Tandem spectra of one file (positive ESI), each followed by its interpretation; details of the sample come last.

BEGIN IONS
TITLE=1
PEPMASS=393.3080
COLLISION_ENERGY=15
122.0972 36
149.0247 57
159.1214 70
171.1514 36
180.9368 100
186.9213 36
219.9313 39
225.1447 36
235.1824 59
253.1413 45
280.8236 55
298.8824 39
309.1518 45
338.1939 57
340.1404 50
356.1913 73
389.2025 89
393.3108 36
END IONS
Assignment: The ion is C21H42N2NaO3+. Another ion of the same compound would help confirm this. Much of the strong signal is not assigned to this ion. RT = 475 s

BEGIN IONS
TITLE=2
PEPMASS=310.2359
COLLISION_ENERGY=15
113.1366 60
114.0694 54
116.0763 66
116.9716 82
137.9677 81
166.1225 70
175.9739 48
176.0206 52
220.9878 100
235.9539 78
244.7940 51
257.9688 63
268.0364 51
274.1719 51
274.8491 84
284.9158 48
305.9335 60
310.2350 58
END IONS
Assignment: Tentative composition C16H33NNaO3+. Another ion of the same compound would help confirm this. Much of the strong signal is not assigned to this ion. RT = 478 s

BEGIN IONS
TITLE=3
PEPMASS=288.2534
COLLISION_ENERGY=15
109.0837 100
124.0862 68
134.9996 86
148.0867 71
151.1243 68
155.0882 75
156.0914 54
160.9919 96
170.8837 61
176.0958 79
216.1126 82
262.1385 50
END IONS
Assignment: Tentative composition C16H34NO3+. A better scan would help confirm this. Much of the strong signal is not assigned to this ion. RT = 481 s

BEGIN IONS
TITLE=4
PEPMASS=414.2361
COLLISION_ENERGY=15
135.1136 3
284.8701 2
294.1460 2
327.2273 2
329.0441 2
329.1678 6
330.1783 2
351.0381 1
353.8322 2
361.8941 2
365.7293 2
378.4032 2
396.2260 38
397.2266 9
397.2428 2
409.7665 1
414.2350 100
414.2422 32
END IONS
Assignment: Neutral losses: H2O to 396.2260. Tentative formulas, best first: C23H32N3O4+ (38% of fragment height). RT = 487 s

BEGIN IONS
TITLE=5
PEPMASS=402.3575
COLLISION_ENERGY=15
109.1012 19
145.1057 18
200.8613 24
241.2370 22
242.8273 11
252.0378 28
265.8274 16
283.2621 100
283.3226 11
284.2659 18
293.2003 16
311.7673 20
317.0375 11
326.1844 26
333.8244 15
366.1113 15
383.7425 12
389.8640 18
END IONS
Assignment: The ion is C23H48NO4+. A better scan would help confirm this. Much of the strong signal is not assigned to this ion. RT = 488 s

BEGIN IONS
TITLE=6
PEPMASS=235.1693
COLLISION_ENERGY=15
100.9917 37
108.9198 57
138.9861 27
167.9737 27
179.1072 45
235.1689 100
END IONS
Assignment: Tentative composition C15H23O2+. Much of the strong signal is not assigned to this ion. RT = 507 s

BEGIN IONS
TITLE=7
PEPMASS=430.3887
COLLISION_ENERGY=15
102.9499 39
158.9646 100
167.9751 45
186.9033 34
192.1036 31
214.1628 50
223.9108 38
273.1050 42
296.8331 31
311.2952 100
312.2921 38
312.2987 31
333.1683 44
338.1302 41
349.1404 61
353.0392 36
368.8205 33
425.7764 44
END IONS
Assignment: The ion is C25H52NO4+. A better scan would help confirm this. Much of the strong signal is not assigned to this ion. The spectrum may be mixed. RT = 509 s

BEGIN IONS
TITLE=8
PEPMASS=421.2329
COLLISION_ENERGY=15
146.9842 7 C4H4O4P+
154.9552 3
221.0076 2
221.0565 7
251.7275 3
277.1554 2
295.1664 3 C13H28O5P+
301.2609 3
307.2070 3
313.1307 3
321.1468 27 C12H27NaO6P+
336.9394 3
338.7029 3
367.3114 4
379.2823 4
389.4674 3
414.8336 3
421.2339 100 C18H39NaO7P+ precursor
END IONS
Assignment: [M+Na]+ of C18H39O7P; best candidate, uncertain: Tri(butoxyethyl)phosphate, CCCCOCCOP(=O)(OCCOCCCC)OCCOCCCC. Confidence 0.61. RT = 518 s.
Ranked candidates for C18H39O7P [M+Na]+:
Tri(butoxyethyl)phosphate, CCCCOCCOP(=O)(OCCOCCCC)OCCOCCCC: 0.70
tris(5-methoxypentyl) phosphate, COCCCCCOP(=O)(OCCCCCOC)OCCCCCOC: 0.03
not listed: 0.27

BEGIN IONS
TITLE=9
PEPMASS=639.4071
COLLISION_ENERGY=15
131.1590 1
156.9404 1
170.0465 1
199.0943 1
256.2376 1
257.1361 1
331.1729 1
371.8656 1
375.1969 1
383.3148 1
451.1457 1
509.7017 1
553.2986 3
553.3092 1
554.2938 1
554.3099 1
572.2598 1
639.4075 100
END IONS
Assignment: Tentative composition C35H59O10+. A better scan would help confirm this. RT = 538 s

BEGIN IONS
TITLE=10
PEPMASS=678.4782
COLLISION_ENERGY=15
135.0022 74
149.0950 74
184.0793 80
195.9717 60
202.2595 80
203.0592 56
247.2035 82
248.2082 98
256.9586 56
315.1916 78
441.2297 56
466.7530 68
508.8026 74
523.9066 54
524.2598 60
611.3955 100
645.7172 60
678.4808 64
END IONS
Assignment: The ion is C35H68NO11+. A better scan would help confirm this. Much of the strong signal is not assigned to this ion. RT = 540 s

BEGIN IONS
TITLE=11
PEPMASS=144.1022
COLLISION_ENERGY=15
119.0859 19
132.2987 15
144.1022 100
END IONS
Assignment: Tentative composition C7H14NO2+. A better scan would help confirm this. The spectrum may be mixed. RT = 553 s

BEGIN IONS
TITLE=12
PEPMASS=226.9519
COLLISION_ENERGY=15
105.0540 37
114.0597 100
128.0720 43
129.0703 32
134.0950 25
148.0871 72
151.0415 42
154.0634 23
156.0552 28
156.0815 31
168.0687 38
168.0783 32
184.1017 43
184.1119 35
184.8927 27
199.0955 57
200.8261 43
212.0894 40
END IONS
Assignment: Unassigned. RT = 562 s

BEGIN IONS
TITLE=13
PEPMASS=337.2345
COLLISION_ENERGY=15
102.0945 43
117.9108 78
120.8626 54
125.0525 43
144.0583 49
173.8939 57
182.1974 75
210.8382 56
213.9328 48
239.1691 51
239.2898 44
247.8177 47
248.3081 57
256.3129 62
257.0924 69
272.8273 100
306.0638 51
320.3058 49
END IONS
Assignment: Tentative composition C18H34NaO4+. Another ion of the same compound would help confirm this. Much of the strong signal is not assigned to this ion. RT = 575 s

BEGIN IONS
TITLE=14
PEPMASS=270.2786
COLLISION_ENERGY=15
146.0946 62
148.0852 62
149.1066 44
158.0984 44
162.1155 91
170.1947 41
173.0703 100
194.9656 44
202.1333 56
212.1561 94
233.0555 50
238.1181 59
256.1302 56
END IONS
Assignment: The ion is C17H36NO+. A better scan would help confirm this. Much of the strong signal is not assigned to this ion. RT = 580 s

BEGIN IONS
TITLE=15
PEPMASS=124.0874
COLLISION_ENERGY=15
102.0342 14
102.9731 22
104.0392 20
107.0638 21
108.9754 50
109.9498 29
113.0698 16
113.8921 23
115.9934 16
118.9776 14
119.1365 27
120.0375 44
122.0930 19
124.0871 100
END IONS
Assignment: Tentative composition C6H10N3+. A better scan would help confirm this. Much of the strong signal is not assigned to this ion. RT = 583 s

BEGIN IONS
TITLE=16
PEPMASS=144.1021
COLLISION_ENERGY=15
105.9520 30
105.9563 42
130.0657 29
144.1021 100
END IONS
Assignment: The ion is C7H14NO2+. RT = 583 s

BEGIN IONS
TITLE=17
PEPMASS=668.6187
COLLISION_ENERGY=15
197.0224 4
265.9757 4
280.0948 4
283.2612 59 C18H35O2+
284.2650 12
288.8787 5
311.2937 100 C20H39O2+
312.2966 24
313.2997 5
339.2112 3
355.0749 3
380.1039 3
394.6917 7
437.3543 4
486.9418 3
620.2996 4
650.7931 4
668.6209 26 C41H82NO5+ precursor
END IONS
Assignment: Tentative composition C41H82NO5+. RT = 584 s

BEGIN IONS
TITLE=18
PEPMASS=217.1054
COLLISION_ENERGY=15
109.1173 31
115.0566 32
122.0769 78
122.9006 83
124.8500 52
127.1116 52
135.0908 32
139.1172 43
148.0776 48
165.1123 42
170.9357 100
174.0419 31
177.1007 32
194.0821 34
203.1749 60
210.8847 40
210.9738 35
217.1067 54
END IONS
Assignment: No confident match or formula. RT = 586 s

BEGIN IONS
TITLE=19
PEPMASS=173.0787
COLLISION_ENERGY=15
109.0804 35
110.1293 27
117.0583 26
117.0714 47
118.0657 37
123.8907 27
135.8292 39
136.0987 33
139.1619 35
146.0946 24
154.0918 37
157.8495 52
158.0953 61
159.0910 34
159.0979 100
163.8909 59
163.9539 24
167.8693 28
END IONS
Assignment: No confident match or formula. RT = 611 s

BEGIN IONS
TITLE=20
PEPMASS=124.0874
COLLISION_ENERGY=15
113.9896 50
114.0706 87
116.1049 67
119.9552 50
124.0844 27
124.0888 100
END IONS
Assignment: The ion is C6H10N3+. A better scan would help confirm this. Much of the strong signal is not assigned to this ion. RT = 619 s

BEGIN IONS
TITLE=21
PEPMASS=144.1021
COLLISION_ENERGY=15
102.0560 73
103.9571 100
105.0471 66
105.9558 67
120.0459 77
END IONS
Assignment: Tentative composition C7H14NO2+. Much of the strong signal is not assigned to this ion. RT = 621 s

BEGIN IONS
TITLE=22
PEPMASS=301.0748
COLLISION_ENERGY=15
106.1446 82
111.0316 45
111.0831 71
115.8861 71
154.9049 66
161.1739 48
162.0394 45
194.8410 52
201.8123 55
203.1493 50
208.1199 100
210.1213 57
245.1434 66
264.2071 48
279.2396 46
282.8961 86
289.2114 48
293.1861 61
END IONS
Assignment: The ion is C18H15NaOP+. Another ion of the same compound would help confirm this. Much of the strong signal is not assigned to this ion. The spectrum may be mixed. RT = 650 s

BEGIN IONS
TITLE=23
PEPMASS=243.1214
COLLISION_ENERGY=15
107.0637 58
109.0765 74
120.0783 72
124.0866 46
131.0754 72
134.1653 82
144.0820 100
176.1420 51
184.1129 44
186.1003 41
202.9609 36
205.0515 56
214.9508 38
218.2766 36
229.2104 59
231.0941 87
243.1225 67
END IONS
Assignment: Tentatively Lidamidine, CNC(=N)NC(=O)Nc1c(C)cccc1C or a related isomer (C11H16N4O, [M+Na]+). Much of the strong signal is not assigned to this ion. The spectrum may be mixed. RT = 650 s

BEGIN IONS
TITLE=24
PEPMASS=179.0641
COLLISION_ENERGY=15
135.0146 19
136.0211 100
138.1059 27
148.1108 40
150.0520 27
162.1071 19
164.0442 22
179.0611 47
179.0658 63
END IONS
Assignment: Tentative composition C9H11N2S+. This spectrum alone may not be enough to confirm it. The spectrum may be mixed. RT = 651 s

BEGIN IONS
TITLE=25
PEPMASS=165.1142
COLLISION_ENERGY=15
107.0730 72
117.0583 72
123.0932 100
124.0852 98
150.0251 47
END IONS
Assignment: Tentative composition C8H13N4+. A better scan would help confirm this. Much of the strong signal is not assigned to this ion. The spectrum may be mixed. RT = 652 s

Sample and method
MS platform: Waters SYNAPT G2-S
